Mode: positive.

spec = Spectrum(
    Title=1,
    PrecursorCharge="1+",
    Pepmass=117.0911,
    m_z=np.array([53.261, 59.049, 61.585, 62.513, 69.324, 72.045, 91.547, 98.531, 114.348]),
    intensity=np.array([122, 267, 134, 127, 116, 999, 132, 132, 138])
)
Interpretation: C6H13O2+; most likely C6H12O2 as [M+H]+. No structure assigned. Much of the strong signal is not assigned to this ion. Retention 17.4 min. Energy setting: 35.

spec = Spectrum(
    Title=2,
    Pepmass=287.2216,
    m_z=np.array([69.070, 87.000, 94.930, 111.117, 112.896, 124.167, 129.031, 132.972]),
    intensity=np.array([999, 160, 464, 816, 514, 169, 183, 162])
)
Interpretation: Likely 2,2,4-Trimethyl-1,3-pentadienol diisobutyrate, CC(C)C(=O)OCC(C)(C)C(OC(=O)C(C)C)C(C)C (C16H30O4, [M+H]+). Confidence 0.86. Retention 17.4 min. Energy setting: 35.
Ranked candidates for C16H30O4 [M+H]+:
  2,2,4-Trimethyl-1,3-pentadienol diisobutyrate, CC(C)C(=O)OCC(C)(C)C(OC(=O)C(C)C)C(C)C: 0.86
  not listed: 0.14
Peak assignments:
  69.070 = C5H9+
  111.117 = C8H15+

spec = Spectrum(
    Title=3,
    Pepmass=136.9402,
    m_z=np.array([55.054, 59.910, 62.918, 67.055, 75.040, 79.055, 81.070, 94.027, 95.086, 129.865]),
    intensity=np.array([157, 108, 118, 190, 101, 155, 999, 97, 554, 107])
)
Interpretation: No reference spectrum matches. Formula: undetermined. Retention 17.4 min. Energy setting: 35.

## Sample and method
Species: Vibrio cholerae
Acquired on: Thermo Fusion Orbitrap
Study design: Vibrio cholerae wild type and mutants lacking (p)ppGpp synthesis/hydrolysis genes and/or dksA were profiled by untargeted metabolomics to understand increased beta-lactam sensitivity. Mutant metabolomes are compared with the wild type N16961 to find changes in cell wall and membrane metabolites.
Material: bacterial cells
Method: hilic pos
Genotype: wild type
Strain: N16961 background
Data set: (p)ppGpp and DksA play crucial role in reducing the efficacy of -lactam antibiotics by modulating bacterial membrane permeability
